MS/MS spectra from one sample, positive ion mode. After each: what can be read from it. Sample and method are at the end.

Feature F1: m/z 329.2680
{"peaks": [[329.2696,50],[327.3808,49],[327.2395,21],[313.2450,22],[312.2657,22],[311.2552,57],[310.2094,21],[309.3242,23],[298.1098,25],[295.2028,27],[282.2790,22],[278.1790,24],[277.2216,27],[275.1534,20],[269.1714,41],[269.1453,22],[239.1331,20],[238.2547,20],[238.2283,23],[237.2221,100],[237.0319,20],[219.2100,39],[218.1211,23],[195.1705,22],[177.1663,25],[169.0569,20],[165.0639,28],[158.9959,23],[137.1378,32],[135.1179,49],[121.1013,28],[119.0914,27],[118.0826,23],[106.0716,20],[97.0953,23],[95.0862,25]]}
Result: Best ion formula, uncertain: C19H37O4+. Much of the strong signal is not assigned to this ion. It comes off at 7.0 min.

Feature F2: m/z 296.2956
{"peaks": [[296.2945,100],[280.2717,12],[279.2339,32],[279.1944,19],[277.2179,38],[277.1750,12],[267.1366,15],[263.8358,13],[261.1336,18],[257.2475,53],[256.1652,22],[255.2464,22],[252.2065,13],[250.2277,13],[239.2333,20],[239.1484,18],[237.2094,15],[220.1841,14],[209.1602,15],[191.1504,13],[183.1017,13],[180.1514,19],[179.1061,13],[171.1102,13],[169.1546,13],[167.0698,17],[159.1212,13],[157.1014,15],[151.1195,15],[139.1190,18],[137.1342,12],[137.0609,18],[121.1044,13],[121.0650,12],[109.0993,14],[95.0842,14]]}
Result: No confident formula. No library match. It comes off at 6.0 min.

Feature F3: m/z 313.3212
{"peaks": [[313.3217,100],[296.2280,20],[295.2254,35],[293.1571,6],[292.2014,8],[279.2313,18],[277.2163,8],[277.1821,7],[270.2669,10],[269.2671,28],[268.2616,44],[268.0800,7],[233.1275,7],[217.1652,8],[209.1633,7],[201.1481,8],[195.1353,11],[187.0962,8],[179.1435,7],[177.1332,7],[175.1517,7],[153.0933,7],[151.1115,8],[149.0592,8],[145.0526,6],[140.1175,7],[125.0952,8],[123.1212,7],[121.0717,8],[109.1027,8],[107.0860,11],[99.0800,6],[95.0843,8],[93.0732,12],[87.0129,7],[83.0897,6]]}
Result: Best ion formula, uncertain: C19H41N2O+. This scan alone may not settle the call. It comes off at 5.5 min.

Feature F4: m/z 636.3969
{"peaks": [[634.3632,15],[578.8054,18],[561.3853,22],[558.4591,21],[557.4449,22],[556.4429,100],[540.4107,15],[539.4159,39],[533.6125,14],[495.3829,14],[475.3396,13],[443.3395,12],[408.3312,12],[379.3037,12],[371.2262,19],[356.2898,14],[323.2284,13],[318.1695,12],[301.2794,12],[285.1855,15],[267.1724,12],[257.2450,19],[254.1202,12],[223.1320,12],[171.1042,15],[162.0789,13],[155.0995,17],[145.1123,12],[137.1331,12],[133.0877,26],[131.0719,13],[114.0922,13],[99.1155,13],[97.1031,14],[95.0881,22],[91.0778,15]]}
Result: Fragments with one fitting formula: 137.1331 C10H17+, 114.0922 C6H12NO+. No confident formula. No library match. It comes off at 6.5 min.

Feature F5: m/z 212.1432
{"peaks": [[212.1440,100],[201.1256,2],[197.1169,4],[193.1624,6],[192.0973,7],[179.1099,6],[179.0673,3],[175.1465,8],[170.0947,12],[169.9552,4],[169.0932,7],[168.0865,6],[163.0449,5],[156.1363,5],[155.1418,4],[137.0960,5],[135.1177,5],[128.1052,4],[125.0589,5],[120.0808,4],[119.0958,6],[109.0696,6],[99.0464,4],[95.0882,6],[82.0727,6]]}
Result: Likely formula C15H17N ([M+H]+, ion C15H18N+). It comes off at 6.6 min.

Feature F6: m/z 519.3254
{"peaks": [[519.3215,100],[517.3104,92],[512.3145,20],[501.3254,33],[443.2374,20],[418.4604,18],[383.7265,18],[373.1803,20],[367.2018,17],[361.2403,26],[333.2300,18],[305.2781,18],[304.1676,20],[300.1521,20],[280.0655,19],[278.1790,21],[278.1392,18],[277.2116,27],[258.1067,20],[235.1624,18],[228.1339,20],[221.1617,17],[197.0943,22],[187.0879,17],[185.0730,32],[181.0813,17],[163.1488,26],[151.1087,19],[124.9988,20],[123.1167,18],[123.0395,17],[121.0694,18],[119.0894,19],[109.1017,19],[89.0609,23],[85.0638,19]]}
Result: Fragments with one fitting formula: 163.1488 C12H19+, 123.1167 C9H15+, 109.1017 C8H13+. No confident formula. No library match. It comes off at 5.6 min.

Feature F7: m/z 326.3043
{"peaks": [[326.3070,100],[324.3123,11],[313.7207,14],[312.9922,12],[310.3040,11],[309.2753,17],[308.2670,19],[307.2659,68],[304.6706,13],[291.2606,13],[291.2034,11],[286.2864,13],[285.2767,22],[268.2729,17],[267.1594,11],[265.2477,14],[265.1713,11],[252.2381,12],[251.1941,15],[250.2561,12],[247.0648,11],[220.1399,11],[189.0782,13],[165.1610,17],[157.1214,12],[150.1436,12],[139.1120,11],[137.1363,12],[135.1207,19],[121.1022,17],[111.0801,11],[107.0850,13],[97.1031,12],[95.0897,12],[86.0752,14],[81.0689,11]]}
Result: Best ion formula, uncertain: C20H40NO2+. This scan alone may not settle the call. Much of the strong signal is not assigned to this ion. It comes off at 7.2 min.

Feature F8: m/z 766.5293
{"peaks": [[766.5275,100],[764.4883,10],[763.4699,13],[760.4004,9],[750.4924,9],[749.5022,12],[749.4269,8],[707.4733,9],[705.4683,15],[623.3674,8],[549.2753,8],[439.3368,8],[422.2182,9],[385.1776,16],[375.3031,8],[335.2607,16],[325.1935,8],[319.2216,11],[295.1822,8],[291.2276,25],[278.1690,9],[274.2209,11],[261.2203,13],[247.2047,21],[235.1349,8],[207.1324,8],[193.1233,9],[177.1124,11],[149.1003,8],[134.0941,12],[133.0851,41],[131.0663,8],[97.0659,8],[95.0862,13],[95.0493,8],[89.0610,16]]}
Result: Neutral losses: NH3 to 749.5022. Fragments with one fitting formula: 95.0862 C7H11+. No confident formula. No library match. It comes off at 6.6 min.

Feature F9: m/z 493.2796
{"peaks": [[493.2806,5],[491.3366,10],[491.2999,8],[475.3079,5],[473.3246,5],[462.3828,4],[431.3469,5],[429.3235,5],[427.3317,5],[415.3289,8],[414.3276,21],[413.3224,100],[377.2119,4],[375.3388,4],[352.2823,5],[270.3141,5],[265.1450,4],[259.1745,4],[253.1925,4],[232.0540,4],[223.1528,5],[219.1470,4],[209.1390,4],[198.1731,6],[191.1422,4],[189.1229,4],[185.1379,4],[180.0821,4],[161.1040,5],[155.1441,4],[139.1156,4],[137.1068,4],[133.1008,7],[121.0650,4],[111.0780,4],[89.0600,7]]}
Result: Best ion formula, uncertain: C22H46NaO8S+. This ion alone may not settle the call. It comes off at 7.3 min.
Annotated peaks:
- m/z 493.2806 C22H46NaO8S+ precursor
- m/z 413.3224 C22H46NaO5+ loss of SO3
- m/z 209.1390 C9H21O5+
- m/z 191.1422 C13H19O+
- m/z 133.1008 C10H13+
- m/z 111.0780 C5H12NaO+
- m/z 89.0600 C4H9O2+

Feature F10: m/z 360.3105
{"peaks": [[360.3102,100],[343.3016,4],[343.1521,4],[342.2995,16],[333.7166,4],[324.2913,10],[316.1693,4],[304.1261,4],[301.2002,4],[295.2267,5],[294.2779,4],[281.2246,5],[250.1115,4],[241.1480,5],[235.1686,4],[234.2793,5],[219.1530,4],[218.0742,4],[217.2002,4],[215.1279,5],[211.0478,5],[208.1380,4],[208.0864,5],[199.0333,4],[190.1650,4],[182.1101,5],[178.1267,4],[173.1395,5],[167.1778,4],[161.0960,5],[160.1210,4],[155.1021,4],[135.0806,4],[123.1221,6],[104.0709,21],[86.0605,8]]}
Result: Best ion formula, uncertain: C20H42NO4+. It comes off at 5.3 min.

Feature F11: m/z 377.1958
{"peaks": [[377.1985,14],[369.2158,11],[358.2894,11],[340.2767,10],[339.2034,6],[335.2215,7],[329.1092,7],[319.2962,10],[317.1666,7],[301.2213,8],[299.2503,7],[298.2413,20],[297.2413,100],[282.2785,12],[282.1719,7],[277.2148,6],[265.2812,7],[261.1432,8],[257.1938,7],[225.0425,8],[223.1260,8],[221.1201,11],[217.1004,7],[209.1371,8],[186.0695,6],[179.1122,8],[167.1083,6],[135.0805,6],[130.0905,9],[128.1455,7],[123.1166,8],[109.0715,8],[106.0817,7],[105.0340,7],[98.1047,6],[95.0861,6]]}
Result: Fragments with one fitting formula: 123.1166 C9H15+, 95.0861 C7H11+. No confident formula. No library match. It comes off at 6.0 min.

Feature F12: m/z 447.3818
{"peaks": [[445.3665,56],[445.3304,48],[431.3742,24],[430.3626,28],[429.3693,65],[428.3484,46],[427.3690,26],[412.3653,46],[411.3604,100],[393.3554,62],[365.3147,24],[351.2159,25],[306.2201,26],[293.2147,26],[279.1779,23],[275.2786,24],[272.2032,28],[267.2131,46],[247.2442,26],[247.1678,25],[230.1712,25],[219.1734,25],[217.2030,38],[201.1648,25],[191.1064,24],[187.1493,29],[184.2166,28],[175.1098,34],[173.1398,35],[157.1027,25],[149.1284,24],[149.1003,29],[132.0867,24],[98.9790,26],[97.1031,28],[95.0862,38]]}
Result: Best ion formula, uncertain: C29H51O3+. This spectrum alone may not be enough to confirm it. Much of the strong signal is not assigned to this ion. It comes off at 7.4 min.

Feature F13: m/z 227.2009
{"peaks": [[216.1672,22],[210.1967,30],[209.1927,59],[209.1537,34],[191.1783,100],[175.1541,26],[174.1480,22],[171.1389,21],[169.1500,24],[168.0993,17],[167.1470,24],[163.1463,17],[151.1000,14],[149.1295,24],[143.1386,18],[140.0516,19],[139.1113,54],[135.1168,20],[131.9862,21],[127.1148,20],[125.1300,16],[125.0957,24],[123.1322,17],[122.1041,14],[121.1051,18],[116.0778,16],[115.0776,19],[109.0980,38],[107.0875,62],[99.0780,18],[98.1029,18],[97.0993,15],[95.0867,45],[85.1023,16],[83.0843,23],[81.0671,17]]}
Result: Likely formula C14H26O2 ([M+H]+, ion C14H27O2+). Much of the strong signal is not assigned to this ion. It comes off at 6.8 min.

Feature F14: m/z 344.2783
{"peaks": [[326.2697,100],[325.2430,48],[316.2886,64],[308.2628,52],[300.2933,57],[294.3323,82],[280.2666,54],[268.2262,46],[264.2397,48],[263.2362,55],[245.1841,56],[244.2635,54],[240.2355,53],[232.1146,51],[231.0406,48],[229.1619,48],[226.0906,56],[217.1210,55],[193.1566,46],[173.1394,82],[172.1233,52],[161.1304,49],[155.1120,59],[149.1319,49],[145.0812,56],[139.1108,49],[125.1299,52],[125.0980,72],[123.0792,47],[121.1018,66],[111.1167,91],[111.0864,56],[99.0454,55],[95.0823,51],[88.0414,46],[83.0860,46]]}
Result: Best ion formula, uncertain: C19H38NO4+. Much of the strong signal is not assigned to this ion. It comes off at 5.9 min.

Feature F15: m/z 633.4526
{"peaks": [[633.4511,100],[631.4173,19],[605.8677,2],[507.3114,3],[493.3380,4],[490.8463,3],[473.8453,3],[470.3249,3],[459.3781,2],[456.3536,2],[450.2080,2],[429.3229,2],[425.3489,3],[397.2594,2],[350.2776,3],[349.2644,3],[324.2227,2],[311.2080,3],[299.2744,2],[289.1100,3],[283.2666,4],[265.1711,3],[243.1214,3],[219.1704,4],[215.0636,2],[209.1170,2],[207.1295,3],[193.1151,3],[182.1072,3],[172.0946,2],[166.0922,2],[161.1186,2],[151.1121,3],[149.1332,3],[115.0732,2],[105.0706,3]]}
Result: Fragments with one fitting formula: 151.1121 C10H15O+, 149.1332 C11H17+, 105.0706 C8H9+. No confident formula. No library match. It comes off at 7.5 min.

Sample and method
Sample origin: Homo sapiens
MS platform: maXis
Preparation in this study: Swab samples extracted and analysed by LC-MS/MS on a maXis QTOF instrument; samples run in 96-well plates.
This injection: material: skin of right hand
Data set: Amazon skin and environmental samples
Keywords: Amazon, skin, environment
Repository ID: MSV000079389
